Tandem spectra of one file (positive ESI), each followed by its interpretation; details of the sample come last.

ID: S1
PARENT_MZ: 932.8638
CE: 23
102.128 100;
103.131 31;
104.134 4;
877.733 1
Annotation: Best ion formula, uncertain: C59H114NO6+. Class: Glycerolipids. Estimated probability 0.81. Eluted at 715 s.

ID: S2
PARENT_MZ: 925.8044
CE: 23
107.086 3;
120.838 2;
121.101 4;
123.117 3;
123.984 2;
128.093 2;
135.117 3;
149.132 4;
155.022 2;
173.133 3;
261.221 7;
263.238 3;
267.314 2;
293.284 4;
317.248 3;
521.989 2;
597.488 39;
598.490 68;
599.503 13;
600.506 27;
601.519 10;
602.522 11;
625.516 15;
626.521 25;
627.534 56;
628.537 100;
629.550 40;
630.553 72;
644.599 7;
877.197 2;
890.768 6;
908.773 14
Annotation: Ion formula C59H106NO6+; adduct and structure open. The selected precursor is its M+1 isotope peak. Eluted at 718 s.

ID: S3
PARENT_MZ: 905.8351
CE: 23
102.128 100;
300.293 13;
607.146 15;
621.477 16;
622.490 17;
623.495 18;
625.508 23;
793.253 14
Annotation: Best ion formula, uncertain: C57H110NO6+. The selected precursor is its M+1 isotope peak. Eluted at 715 s.

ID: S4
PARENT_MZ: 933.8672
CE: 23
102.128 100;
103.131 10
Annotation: Ion formula C59H114NO6+; adduct and structure open. The selected precursor is its M+1 isotope peak. Estimated probability 0.92. Eluted at 713 s.

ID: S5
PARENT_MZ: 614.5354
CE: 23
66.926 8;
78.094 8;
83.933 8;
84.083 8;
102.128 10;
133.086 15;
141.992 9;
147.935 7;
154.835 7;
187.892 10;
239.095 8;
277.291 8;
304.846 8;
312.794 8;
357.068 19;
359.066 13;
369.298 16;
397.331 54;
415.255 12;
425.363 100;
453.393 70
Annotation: C36H72NO6+; most likely C36H68O6 as [M+NH4]+. No structure assigned. Class: Glycerolipids. A better scan would help confirm this. Estimated probability 0.93. Eluted at 716 s.
Peak assignments: 397.331: C24H45O4+ | 425.363: C26H49O4+ | 453.393: C28H53O4+

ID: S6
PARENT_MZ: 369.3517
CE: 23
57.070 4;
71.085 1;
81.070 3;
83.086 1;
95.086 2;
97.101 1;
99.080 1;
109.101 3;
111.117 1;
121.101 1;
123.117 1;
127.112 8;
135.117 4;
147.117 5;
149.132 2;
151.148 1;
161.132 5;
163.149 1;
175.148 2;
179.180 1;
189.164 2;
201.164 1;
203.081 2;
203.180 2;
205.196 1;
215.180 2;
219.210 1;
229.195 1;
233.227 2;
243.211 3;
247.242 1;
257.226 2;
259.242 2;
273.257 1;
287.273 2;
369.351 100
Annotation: Ion formula C27H45+; adduct and structure open. May be an in-source fragment. Estimated probability 1.00. Eluted at 717 s.
Peak assignments: 57.070: C4H9+ | 71.085: C5H11+ | 81.070: C6H9+ | 83.086: C6H11+ | 95.086: C7H11+ | 97.101: C7H13+ | 109.101: C8H13+ | 111.117: C8H15+ | 121.101: C9H13+ | 123.117: C9H15+ | 135.117: C10H15+ | 147.117: C11H15+ | 149.132: C11H17+ | 151.148: C11H19+ | 161.132: C12H17+ | 163.149: C12H19+ | 175.148: C13H19+ | 179.180: C13H23+ | 189.164: C14H21+ | 201.164: C15H21+ | 203.180: C15H23+ | 205.196: C15H25+ | 215.180: C16H23+ | 219.210: C16H27+ | 229.195: C17H25+ | 233.227: C17H29+ | 243.211: C18H27+ | 247.242: C18H31+ | 257.226: C19H29+ | 259.242: C19H31+ | 273.257: C20H33+ (loss of C7H12) | 287.273: C21H35+ (loss of C6H10) | 369.351: C27H45+ (precursor)

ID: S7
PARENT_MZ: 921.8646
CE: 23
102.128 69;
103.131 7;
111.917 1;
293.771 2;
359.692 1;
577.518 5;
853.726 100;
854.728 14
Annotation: Best ion formula, uncertain: C58H114NO6+. The selected precursor is its M+1 isotope peak. Eluted at 719 s.

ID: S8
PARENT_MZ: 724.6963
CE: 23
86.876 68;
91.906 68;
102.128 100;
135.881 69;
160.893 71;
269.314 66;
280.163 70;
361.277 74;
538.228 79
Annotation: Best ion formula, uncertain: C49H90NO2+. A better scan would help confirm this. Much of the strong signal is not assigned to this ion. Eluted at 712 s.

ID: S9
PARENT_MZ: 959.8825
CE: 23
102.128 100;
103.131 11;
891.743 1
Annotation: Ion formula C61H116NO6+; adduct and structure open. The selected precursor is its M+1 isotope peak. Estimated probability 0.94. Eluted at 718 s.

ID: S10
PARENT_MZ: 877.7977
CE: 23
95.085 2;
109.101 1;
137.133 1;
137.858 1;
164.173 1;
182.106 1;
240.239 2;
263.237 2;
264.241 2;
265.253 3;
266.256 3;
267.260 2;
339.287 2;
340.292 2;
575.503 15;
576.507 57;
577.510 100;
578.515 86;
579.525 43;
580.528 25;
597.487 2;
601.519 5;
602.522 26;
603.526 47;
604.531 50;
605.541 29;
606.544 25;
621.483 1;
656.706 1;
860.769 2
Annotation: Ion formula C54H105N2O6+; adduct and structure open. This ion alone may not settle the call. Estimated probability 0.96. Eluted at 719 s.
Peak assignments: 575.503: C37H67O4+ | 578.515: C36H68NO4+ | 580.528: C36H70NO4+ | 604.531: C38H70NO4+ | 606.544: C38H72NO4+

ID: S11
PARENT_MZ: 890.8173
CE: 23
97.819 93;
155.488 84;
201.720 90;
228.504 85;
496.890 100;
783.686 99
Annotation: Best ion formula, uncertain: C56H108NO6+. A better scan would help confirm this. Much of the strong signal is not assigned to this ion. Eluted at 714 s.

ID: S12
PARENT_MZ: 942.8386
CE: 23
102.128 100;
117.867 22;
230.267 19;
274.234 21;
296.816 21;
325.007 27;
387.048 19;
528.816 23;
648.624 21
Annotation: Best ion formula, uncertain: C60H110NO6+. The selected precursor is its M+2 isotope peak. Eluted at 713 s.

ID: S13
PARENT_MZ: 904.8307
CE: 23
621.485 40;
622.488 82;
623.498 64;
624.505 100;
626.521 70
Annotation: Best ion formula, uncertain: C57H110NO6+. A better scan would help confirm this. The spectrum may be mixed. Eluted at 715 s.

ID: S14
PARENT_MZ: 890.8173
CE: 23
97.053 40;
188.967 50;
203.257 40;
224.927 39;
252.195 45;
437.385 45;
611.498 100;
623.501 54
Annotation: Best ion formula, uncertain: C56H108NO6+. Much of the strong signal is not assigned to this ion. Eluted at 714 s.

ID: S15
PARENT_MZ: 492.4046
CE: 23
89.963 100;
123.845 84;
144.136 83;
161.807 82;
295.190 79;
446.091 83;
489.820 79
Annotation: Best ion formula, uncertain: C30H54NO4+. A better scan would help confirm this. Much of the strong signal is not assigned to this ion. Eluted at 714 s.

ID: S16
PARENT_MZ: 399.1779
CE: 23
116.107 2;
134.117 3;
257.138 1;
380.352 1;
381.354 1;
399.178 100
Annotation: Not annotated. Eluted at 714 s.

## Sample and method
Species: Homo sapiens
MS platform: Thermo Orbitrap Exploris 240
Strain: HFF-hTERT fibroblasts
Time: 72 hours post infection
Material: cultured fibroblast cells
Treatment: HCMV infection (TB40/E-GFP)
Run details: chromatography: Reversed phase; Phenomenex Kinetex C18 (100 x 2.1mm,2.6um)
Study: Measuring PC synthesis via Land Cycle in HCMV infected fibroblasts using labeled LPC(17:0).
